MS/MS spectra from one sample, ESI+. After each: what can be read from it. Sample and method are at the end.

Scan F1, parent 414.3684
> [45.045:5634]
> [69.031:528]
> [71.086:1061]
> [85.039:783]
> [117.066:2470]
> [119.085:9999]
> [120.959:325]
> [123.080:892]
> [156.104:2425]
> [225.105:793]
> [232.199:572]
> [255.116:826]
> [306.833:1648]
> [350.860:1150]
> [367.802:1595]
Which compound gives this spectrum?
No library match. Tentative formulas, best first: C23H48N3O3+ (42% of fragment height). By mass alone: 123.080 C8H11O+, 119.085 C9H11+, 117.066 C4H9N2O2+, 71.086 C5H11+. Eluted at 18.7 min.

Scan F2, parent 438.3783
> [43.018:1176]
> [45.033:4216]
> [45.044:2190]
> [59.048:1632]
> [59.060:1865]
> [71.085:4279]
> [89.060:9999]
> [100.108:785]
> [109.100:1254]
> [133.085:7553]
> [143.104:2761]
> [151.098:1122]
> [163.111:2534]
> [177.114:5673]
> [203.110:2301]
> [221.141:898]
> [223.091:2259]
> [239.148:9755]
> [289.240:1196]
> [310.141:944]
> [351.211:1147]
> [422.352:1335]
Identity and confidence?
C23H52NO6+; most likely C23H48O6 as [M+NH4]+. No structure assigned. Eluted at 20.5 min.
Assigned peaks: 239.148 C10H23O6+; 163.111 C11H15O+; 151.098 C9H13NO+•; 109.100 C8H13+; 71.085 C5H11+; 45.033 C2H5O+; 43.018 C2H3O+
Ranked candidates for C23H48O6 [M+NH4]+: 2-[2-[2-[2-(2-tridecoxyethoxy)ethoxy]ethoxy]ethoxy]ethanol, CCCCCCCCCCCCCOCCOCCOCCOCCOCCO (0.38); CCCCCCCCCC(CCC)OCCOCCOCCOCCOCCO (0.03); other (0.59)

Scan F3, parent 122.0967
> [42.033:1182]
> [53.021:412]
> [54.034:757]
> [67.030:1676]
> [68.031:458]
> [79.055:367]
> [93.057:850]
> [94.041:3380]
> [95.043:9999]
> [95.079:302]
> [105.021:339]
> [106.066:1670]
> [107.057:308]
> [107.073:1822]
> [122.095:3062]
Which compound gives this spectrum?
C8H12N+; most likely C8H11N as [M+H]+. No structure assigned. Eluted at 21.1 min.

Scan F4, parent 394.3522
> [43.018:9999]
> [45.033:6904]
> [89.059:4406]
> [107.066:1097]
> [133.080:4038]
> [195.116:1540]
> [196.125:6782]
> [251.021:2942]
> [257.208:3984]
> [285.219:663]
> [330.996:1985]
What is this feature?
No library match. No formula scored well. By mass alone: 45.033 C2H5O+, 43.018 C2H3O+. Eluted at 18.7 min.

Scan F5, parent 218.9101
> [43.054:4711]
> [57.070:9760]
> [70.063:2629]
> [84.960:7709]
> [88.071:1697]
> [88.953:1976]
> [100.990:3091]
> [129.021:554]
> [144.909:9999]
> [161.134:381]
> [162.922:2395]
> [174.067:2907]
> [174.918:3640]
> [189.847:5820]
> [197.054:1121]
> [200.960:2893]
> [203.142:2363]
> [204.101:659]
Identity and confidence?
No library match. No formula scored well. Eluted at 14.8 min.

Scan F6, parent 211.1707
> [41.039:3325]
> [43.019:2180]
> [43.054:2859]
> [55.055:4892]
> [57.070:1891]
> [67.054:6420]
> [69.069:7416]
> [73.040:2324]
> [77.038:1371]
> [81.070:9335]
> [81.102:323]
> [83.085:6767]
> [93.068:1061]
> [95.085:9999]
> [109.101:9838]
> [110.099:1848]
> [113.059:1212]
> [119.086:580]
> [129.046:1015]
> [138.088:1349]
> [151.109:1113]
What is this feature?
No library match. No formula scored well. By mass alone: 95.085 C7H11+, 83.085 C6H11+, 81.070 C6H9+, 57.070 C4H9+, 55.055 C4H7+, 43.054 C3H7+. Eluted at 21.1 min.

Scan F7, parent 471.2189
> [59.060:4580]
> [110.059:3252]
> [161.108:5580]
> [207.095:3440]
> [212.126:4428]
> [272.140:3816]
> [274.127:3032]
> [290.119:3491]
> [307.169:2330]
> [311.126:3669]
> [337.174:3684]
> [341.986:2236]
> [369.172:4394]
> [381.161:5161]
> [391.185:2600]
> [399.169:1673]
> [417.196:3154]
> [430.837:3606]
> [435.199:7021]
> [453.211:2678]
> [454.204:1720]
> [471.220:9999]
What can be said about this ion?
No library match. No formula scored well. By mass alone: 161.108 C10H13N2+, 59.060 C2H7N2+. Eluted at 14.5 min.

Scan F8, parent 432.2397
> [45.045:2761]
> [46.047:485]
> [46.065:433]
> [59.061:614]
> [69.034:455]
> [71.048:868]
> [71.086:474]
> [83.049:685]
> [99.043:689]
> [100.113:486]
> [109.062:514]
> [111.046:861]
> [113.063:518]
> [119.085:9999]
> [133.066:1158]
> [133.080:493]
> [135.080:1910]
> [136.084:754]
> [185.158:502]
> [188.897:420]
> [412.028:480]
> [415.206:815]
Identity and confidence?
Ion formula probably C25H30N5O2+. Eluted at 20.9 min.
Assigned peaks: 135.080 C9H11O+; 119.085 C9H11+; 100.113 C6H14N+; 99.043 C5H7O2+; 83.049 C5H7O+; 71.086 C5H11+; 71.048 C4H7O+; 69.034 C4H5O+; 59.061 C2H7N2+; 46.065 C2H8N+

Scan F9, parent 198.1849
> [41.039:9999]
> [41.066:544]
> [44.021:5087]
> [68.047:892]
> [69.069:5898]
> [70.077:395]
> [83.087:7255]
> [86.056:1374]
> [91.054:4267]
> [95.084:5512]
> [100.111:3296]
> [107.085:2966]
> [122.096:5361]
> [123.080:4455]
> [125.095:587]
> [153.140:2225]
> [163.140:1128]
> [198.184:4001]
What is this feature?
C12H24NO+; most likely C12H23NO as [M+H]+. No structure assigned. Eluted at 20.8 min.
Assigned peaks: 198.184 C12H24NO+ (precursor); 125.095 C8H13O+; 107.085 C8H11+; 100.111 C6H14N+; 91.054 C7H7+; 83.087 C6H11+; 69.069 C5H9+; 41.039 C3H5+
Ranked candidates for C12H23NO [M+H]+: Azacyclotridecan-2-one, O=C1CCCCCCCCCCCN1 (0.29); 4-(2,2,3-trimethylcyclopentyl)butanamide, CC1CCC(CCCC(N)=O)C1(C)C (0.05); other (0.66)

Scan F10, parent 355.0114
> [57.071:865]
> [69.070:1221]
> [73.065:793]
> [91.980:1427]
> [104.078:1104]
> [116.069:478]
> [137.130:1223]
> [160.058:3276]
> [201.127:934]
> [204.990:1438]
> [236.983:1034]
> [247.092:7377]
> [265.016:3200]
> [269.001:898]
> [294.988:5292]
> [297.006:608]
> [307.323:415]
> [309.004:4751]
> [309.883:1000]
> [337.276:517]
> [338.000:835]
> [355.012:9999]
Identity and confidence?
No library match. No formula scored well. By mass alone: 73.065 C4H9O+, 69.070 C5H9+. Eluted at 15.4 min.

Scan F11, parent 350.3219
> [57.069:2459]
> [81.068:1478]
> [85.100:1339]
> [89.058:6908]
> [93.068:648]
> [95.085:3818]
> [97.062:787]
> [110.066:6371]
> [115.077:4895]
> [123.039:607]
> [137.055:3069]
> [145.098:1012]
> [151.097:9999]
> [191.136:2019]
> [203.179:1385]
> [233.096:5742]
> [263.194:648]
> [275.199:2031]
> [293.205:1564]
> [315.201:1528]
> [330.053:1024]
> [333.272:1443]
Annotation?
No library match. No formula scored well. By mass alone: 95.085 C7H11+. Eluted at 20.4 min.

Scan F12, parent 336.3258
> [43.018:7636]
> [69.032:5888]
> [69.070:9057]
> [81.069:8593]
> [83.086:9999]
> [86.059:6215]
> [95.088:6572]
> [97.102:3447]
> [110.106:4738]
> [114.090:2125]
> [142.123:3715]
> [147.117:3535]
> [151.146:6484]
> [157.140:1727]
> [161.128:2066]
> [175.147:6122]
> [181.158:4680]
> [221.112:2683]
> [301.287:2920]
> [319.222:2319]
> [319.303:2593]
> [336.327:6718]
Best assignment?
A weak lead: FA 22:2 amide, C22H41NO, [M+H]+. Eluted at 18.8 min.
Assigned peaks: 336.327 C22H42NO+ (precursor); 181.158 C12H21O+; 175.147 C13H19+; 147.117 C11H15+; 142.123 C8H16NO+; 97.102 C7H13+; 86.059 C4H8NO+; 83.086 C6H11+; 81.069 C6H9+; 69.070 C5H9+; 43.018 C2H3O+

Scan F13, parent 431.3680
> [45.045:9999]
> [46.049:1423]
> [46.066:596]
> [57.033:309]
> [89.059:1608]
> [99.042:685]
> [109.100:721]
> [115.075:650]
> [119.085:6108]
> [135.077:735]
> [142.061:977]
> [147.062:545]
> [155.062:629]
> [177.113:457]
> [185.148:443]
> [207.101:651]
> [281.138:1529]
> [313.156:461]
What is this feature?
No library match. No formula scored well. By mass alone: 142.061 C5H8N3O2+, 119.085 C9H11+, 115.075 C6H11O2+, 89.059 C4H9O2+. Possible markers: 89.059 (polyethylene glycol unit). Eluted at 20.1 min.

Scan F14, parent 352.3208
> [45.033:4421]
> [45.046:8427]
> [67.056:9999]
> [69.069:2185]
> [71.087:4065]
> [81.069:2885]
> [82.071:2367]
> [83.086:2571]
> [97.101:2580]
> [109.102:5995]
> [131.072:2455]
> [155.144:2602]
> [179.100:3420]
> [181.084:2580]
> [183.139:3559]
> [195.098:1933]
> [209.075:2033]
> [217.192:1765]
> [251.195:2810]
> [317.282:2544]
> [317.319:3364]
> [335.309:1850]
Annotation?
Ion formula probably C22H42NO2+. Some main peaks are unassigned, so the spectrum may be mixed. Eluted at 20.2 min.

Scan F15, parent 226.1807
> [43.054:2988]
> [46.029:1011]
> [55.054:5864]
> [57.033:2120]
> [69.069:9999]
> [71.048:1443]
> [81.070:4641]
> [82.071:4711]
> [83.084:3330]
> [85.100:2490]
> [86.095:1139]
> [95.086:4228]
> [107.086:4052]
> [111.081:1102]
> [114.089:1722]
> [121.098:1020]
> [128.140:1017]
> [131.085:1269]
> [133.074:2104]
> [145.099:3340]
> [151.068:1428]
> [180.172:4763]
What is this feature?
Ion formula probably C13H24NO2+. Eluted at 18.8 min.
Assigned peaks: 131.085 C10H11+; 111.081 C7H11O+; 107.086 C8H11+; 95.086 C7H11+; 81.070 C6H9+; 71.048 C4H7O+; 69.069 C5H9+; 57.033 C3H5O+; 55.054 C4H7+; 46.029 CH4NO+; 43.054 C3H7+

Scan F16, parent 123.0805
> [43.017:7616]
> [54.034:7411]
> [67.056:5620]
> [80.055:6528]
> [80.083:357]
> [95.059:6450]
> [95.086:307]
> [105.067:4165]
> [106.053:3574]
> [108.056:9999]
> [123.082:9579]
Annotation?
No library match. No formula scored well. By mass alone: 108.056 C5H6N3+, 54.034 C3H4N+, 43.017 C2H3O+. Eluted at 19.1 min.

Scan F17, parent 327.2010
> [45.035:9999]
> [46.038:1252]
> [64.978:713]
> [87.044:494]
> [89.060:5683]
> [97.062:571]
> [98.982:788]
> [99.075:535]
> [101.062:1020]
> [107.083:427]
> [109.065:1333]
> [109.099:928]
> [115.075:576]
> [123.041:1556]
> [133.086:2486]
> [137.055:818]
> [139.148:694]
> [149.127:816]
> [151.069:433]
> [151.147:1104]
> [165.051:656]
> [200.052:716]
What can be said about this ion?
Ion formula probably C14H31O8+. Another ion of the same compound would help confirm this. Eluted at 20.6 min.

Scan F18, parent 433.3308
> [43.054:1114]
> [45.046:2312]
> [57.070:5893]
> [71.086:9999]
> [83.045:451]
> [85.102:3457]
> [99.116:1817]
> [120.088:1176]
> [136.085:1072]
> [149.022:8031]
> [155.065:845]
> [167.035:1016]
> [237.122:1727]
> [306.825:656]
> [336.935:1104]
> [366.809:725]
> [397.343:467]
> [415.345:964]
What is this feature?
Ion formula probably C27H45O4+. This spectrum alone may not be enough to confirm it. Eluted at 18.8 min.
Assigned peaks: 167.035 C8H7O4+; 149.022 C8H5O3+; 99.116 C7H15+; 71.086 C5H11+; 57.070 C4H9+; 43.054 C3H7+

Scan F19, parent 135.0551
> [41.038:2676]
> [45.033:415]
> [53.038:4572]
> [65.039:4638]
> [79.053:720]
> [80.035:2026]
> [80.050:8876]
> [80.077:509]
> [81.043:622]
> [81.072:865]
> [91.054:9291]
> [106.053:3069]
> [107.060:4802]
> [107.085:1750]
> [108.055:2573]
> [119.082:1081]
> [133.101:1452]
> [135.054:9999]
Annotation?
Composition C7H7N2O+; not identified further. Eluted at 20.1 min.
Assigned peaks: 135.054 C7H7N2O+ (precursor); 107.060 C6H7N2+; 106.053 C6H6N2+•; 80.050 C5H6N+; 79.053 C6H7+; 65.039 C5H5+; 53.038 C4H5+; 41.038 C3H5+

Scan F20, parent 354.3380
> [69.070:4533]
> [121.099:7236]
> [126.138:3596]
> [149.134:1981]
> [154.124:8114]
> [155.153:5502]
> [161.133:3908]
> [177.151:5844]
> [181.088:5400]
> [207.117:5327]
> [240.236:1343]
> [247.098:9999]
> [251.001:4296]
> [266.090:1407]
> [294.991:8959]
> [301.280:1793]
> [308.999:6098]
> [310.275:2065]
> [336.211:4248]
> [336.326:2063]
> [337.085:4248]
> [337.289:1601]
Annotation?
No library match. No formula scored well. By mass alone: 69.070 C5H9+. Eluted at 18.9 min.

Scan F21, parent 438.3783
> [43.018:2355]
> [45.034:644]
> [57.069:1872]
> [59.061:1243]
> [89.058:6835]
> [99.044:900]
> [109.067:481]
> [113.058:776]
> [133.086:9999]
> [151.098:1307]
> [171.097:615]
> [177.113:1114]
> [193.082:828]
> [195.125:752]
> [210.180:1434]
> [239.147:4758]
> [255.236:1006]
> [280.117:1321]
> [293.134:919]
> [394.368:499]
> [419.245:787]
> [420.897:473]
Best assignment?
C23H52NO6+; most likely C23H48O6 as [M+NH4]+. No structure assigned. Eluted at 21.0 min.

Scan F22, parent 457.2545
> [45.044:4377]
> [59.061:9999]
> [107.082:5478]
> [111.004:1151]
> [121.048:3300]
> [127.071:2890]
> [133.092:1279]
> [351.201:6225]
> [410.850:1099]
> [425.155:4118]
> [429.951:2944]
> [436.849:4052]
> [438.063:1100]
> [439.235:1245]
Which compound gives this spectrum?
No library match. No formula scored well. By mass alone: 107.082 C3H11N2O2+, 59.061 C2H7N2+. Eluted at 20.0 min.

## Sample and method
Organism or sample type: Homo sapiens
Instrument: 6545 Q-TOF LC/MS
This injection: dose: 2 uL injection
Study: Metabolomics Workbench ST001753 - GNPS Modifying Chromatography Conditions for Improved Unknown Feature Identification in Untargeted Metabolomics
